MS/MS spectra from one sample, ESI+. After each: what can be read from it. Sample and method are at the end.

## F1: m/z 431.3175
69.0702: 43 C5H9+; 81.0700: 87 C6H9+; 93.0699: 43 C7H9+; 95.0855: 92 C7H11+; 105.0699: 53 C8H9+; 107.0855: 86 C8H11+; 109.1012: 82 C8H13+; 113.0960: 30 C7H13O+; 119.0854: 50 C9H11+; 121.1011: 72; 123.1167: 60 C9H15+; 133.1011: 59 C10H13+; 135.1167: 38 C10H15+; 145.1011: 52 C11H13+; 146.0270: 95; 147.1167: 99 C11H15+; 157.1012: 30 C12H13+; 159.1167: 66 C12H15+; 161.1324: 48 C12H17+; 165.1274: 78 C11H17O+; 173.1323: 35 C13H17+; 187.1479: 33 C14H19+; 193.1222: 48 C12H17O2+; 201.1636: 31 C15H21+; 213.1634: 33 C16H21+; 395.2961: 45 C27H39O2+ (loss of 2 H2O); 413.3066: 100 C27H41O3+ (loss of H2O); 431.3176: 39 C27H43O4+ precursor
Annotation: Composition C27H43O4+; not identified further. Likely class: Steroids and steroid derivatives. A better scan would help confirm this. Elutes at 3.8 min.

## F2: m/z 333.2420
81.0700: 23 C6H9+; 93.0699: 16 C7H9+; 95.0855: 26 C7H11+; 105.0699: 14 C8H9+; 107.0855: 28 C8H11+; 109.1012: 20 C8H13+; 119.0855: 14 C9H11+; 121.1011: 22; 133.1011: 18 C10H13+; 135.1168: 22 C10H15+; 145.1011: 17 C11H13+; 147.1168: 21 C11H15+; 149.1325: 19 C11H17+; 159.1169: 17 C12H15+; 161.1325: 17 C12H17+; 173.1325: 15 C13H17+; 241.1952: 18 C18H25+ (loss of C3H8O3); 251.1791: 35 C19H23+ (loss of C2H10O3); 269.1895: 100 C19H25O+ (loss of C2H8O2); 269.2254: 28 C20H29+ (loss of CH2O2 + H2O); 270.1929: 25; 287.2002: 31 C19H27O2+ (loss of C2H6O); 297.1841: 15; 297.2204: 18 C21H29O+ (loss of 2 H2O); 315.1949: 52; 315.2316: 30 C21H31O2+ (loss of H2O); 316.1982: 14; 333.2421: 79 C21H33O3+ precursor
Annotation: C21H33O3+; most likely C21H32O3 as [M+H]+. No structure assigned. Elutes at 3.8 min.
Chance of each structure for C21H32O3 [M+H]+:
- Alfaxalone, CC(=O)C1CCC2C3CCC4CC(O)CCC4(C)C3C(=O)CC12C, p=0.14
- 5beta-dihydrodeoxycorticosterone, CC12CCC(=O)CC1CCC1C2CCC2(C)C(C(=O)CO)CCC12, p=0.10
- CC(O)C1CCC2C3C(=O)C=C4CC(O)CCC4(C)C3CCC12C, p=0.07
- oxymetholone, CC12CC(=CO)C(=O)CC1CCC1C2CCC2(C)C1CCC2(C)O, p=0.05
- none of these, p=0.64

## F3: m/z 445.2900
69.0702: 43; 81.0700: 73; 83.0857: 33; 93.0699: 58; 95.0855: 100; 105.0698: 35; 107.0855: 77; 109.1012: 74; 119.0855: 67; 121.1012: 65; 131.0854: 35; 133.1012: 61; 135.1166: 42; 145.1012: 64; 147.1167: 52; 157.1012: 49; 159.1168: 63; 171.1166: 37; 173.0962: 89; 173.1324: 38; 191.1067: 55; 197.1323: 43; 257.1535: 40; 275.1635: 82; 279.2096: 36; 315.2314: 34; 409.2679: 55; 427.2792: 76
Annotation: Candidate ion formulas, none certain: C22H41N2O7+ (score 0.59, explains 94%). The first would be C22H40N2O7 as [M+H]+. If C22H41N2O7+: main product ions: 427.2792 C22H39N2O6+, 409.2679 C22H37N2O5+, 315.2314 C21H31O2+, 279.2096 C21H27+, 197.1323 C15H17+, 191.1067 C12H15O2+, 173.1324 C13H17+, 173.0962 C12H13O+, 171.1166 C13H15+, 159.1168 C12H15+, 157.1012 C12H13+, 147.1167 C11H15+, 145.1012 C11H13+, 135.1166 C10H15+, 133.1012 C10H13+, 131.0854 C10H11+, 119.0855 C9H11+, 109.1012 C8H13+, 107.0855 C8H11+, 105.0698 C8H9+, 95.0855 C7H11+, 93.0699 C7H9+, 83.0857 C6H11+, 81.0700 C6H9+, 69.0702 C5H9+. Mass differences fit H2O to 427.2792, 2 H2O to 409.2679. Elutes at 3.8 min.

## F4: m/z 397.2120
55.0547: 3; 83.0856: 8 C6H11+; 126.0912: 12 C7H12NO+; 272.1276: 100 C16H18NO3+; 273.1309: 19; 397.2143: 6 C23H29N2O4+ precursor
Annotation: Ion formula probably C23H29N2O4+. Elutes at 3.8 min.

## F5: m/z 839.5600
81.0701: 9 C6H9+; 95.0854: 8 C7H11+; 107.0856: 8 C8H11+; 109.1015: 10 C8H13+; 119.0857: 6 C9H11+; 145.1009: 8 C11H13+; 147.1170: 7 C11H15+; 159.1168: 17 C12H15+; 167.0703: 9 C9H11O3+; 180.1022: 30; 211.1472: 7; 243.1377: 41 C16H19O2+; 244.1421: 8; 253.1934: 7; 261.1481: 100; 262.1508: 28; 269.1888: 7; 315.1947: 10; 341.1418: 73 C13H25O10+; 342.1465: 9; 355.2657: 6 C24H35O2+; 358.1689: 23; 363.1235: 57; 364.1286: 9; 373.1996: 6; 429.2579: 7; 431.2760: 56; 432.2812: 17
Annotation: Composition C48H80NaO10+; not identified further. A better scan would help confirm this. Elutes at 3.8 min.

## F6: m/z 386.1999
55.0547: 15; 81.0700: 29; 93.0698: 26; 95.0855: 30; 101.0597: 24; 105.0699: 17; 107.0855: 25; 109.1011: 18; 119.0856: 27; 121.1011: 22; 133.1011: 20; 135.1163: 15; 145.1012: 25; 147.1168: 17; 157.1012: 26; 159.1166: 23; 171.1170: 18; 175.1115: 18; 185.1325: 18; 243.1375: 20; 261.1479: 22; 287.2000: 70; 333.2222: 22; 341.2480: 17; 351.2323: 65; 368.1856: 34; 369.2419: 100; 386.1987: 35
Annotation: By mass alone: 171.1170 C13H15+, 159.1166 C12H15+, 157.1012 C12H13+, 147.1168 C11H15+, 145.1012 C11H13+, 133.1011 C10H13+, 119.0856 C9H11+, 109.1011 C8H13+, 107.0855 C8H11+, 105.0699 C8H9+, 95.0855 C7H11+, 93.0698 C7H9+, 81.0700 C6H9+, 55.0547 C4H7+. Elutes at 3.8 min.

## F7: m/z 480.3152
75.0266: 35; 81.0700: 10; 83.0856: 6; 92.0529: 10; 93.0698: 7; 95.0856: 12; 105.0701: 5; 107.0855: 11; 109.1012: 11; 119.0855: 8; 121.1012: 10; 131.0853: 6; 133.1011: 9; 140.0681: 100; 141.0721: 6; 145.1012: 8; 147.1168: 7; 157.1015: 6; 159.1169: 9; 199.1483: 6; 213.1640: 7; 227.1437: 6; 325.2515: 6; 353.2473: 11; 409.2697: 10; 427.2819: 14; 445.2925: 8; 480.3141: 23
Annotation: Composition C27H46NO4S+; not identified further. A better scan would help confirm this. Much of the strong signal is not assigned to this ion. Elutes at 3.8 min.

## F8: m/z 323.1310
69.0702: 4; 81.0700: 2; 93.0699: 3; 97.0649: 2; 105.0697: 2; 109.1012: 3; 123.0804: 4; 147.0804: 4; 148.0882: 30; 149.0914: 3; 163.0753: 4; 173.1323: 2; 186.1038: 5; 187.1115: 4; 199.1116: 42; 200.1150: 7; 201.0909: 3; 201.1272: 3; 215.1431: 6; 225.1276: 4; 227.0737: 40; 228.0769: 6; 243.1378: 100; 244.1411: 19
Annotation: Candidate ion formulas, none certain: C17H23O4S+ (score 0.20, explains 86%). Elutes at 3.8 min.

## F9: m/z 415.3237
69.0702: 39 C5H9+; 81.0701: 83 C6H9+; 93.0700: 45 C7H9+; 95.0856: 88 C7H11+; 99.0804: 37 C6H11O+; 105.0699: 33 C8H9+; 107.0855: 66 C8H11+; 109.1012: 99 C8H13+; 119.0856: 53 C9H11+; 121.1012: 57; 127.1118: 36 C8H15O+; 131.0855: 33 C10H11+; 133.1012: 49 C10H13+; 135.1168: 38 C10H15+; 145.1012: 74 C11H13+; 147.1168: 49 C11H15+; 157.1013: 37 C12H13+; 159.1169: 65 C12H15+; 161.1325: 36 C12H17+; 171.1168: 37 C13H15+; 173.1326: 38 C13H17+; 185.1325: 35 C14H17+; 197.1328: 31 C15H17+; 199.1484: 35 C15H19+; 379.3006: 100 C27H39O+ (loss of 2 H2O); 397.3126: 93 C27H41O2+ (loss of H2O); 398.3163: 34; 415.3242: 71 C27H43O3+ precursor
Annotation: Ion formula probably C27H43O3+. A better scan would help confirm this. Elutes at 3.8 min.

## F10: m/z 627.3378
55.0547: 17 C4H7+; 83.0856: 19 C6H11+; 95.0856: 61 C7H11+; 121.1011: 32; 126.0913: 51 C7H12NO+; 150.0915: 71 C9H12NO+; 166.0700: 19; 166.0862: 27 C9H12NO2+; 168.1019: 25 C9H14NO2+; 180.1019: 100 C10H14NO2+; 229.1953: 31 C17H25+; 275.1276: 70; 275.1744: 43 C16H23N2O2+; 275.2005: 100 C18H27O2+; 276.1305: 20; 289.2160: 21 C19H29O2+; 293.1849: 24 C16H25N2O3+; 299.1382: 45 C17H19N2O3+; 301.1538: 20 C17H21N2O3+; 303.1671: 20 C12H23N4O5+; 309.1815: 16 C16H25N2O4+; 359.1612: 22 C19H23N2O5+; 377.1703: 21 C19H25N2O6+; 466.2337: 61 C26H32N3O5+; 467.2395: 22; 484.2457: 21; 502.2548: 27; 591.3167: 22 C33H43N4O6+ (loss of 2 H2O)
Annotation: C33H47N4O8+; most likely C33H46N4O8 as [M+H]+. No structure assigned. Likely class: Tetrapyrroles and derivatives. A better scan would help confirm this. Elutes at 3.8 min.

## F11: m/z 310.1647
81.0700: 2; 95.0855: 2; 179.0702: 12 C10H11O3+; 275.1273: 100 C16H19O4+ (loss of H2O + NH3); 276.1306: 20; 293.1387: 4
Annotation: Ion formula probably C16H24NO5+. Elutes at 3.8 min.

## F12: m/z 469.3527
81.0701: 62 C6H9+; 93.0699: 41 C7H9+; 95.0855: 81 C7H11+; 99.0805: 27 C6H11O+; 105.0699: 35 C8H9+; 107.0855: 63 C8H11+; 109.1011: 89 C8H13+; 119.0855: 47 C9H11+; 121.1012: 60; 123.1167: 29 C9H15+; 133.1010: 46 C10H13+; 135.1167: 31 C10H15+; 145.1011: 57 C11H13+; 147.1166: 46 C11H15+; 157.1010: 38 C12H13+; 159.1168: 52 C12H15+; 161.1328: 27 C12H17+; 171.1168: 35 C13H15+; 173.1325: 42 C13H17+; 185.1324: 30 C14H17+; 199.1480: 77 C15H19+; 305.2255: 36; 323.2366: 100; 341.2474: 96; 359.2579: 57; 379.2999: 39 C27H39O+ (loss of H10O5); 397.3101: 53 C27H41O2+ (loss of H8O4); 415.3210: 37 C27H43O3+ (loss of 3 H2O)
Annotation: C27H49O6+; most likely C27H48O6 as [M+H]+. No structure assigned. A better scan would help confirm this. Elutes at 3.8 min.

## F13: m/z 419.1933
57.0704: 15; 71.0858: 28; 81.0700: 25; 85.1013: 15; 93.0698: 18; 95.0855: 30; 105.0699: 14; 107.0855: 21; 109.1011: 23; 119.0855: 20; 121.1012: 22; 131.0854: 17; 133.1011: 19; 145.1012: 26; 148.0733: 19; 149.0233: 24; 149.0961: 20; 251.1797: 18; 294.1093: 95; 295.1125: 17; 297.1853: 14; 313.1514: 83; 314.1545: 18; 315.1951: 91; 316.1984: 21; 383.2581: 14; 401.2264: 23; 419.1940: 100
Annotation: Mass differences fit C12H20O10 to 95.0855. By mass alone: 145.1012 C11H13+, 133.1011 C10H13+, 131.0854 C10H11+, 119.0855 C9H11+, 109.1011 C8H13+, 107.0855 C8H11+, 105.0699 C8H9+, 95.0855 C7H11+, 93.0698 C7H9+, 85.1013 C6H13+, 81.0700 C6H9+, 71.0858 C5H11+, 57.0704 C4H9+. Elutes at 3.9 min.

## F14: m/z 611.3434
108.0807: 15 C7H10N+; 126.0912: 5 C7H12NO+; 150.0913: 36 C9H12NO+; 151.0948: 3; 168.1019: 100 C9H14NO2+; 169.1053: 9; 233.1647: 3; 275.1749: 18 C16H23N2O2+; 276.1783: 3; 293.1853: 47 C16H25N2O3+; 294.1884: 8
Annotation: Ion formula probably C33H47N4O7+. Elutes at 3.9 min.

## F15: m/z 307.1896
81.0700: 25 C6H9+; 93.0698: 17 C7H9+; 95.0855: 28 C7H11+; 107.0855: 17 C8H11+; 121.1011: 16; 133.1010: 15 C10H13+; 137.0961: 18 C9H13O+; 149.0962: 15 C10H13O+; 151.0390: 29 C8H7O3+; 159.1168: 24 C12H15+; 171.1169: 19 C13H15+; 173.0961: 19 C12H13O+; 181.1049: 16; 206.1136: 31; 211.1480: 33 C16H19+ (loss of C2H8O4); 215.1196: 57; 224.1246: 93; 229.1586: 100 C16H21O+ (loss of C2H6O3); 230.1622: 19; 233.1299: 69; 242.1351: 94; 243.1742: 26 C17H23O+ (loss of CH2O2 + H2O); 251.1401: 16; 259.1324: 26 C16H19O3+ (loss of C2H8O); 261.1846: 28 C17H25O2+ (loss of CH2O2); 275.1633: 49 C17H23O3+ (loss of CH4O); 289.1786: 29 C18H25O3+ (loss of H2O); 307.1888: 87 C18H27O4+ precursor
Annotation: Composition C18H27O4+; not identified further. A better scan would help confirm this. Elutes at 3.9 min.

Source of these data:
Source: Rattus norvegicus
Instrument: Q Exactive
Study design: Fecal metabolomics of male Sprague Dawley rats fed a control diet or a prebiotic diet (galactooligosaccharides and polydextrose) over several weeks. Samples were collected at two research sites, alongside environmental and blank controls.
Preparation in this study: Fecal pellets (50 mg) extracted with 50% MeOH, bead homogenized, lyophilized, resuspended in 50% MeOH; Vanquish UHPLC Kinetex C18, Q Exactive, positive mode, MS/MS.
This injection: material: feces
Title: ONR RatStudy
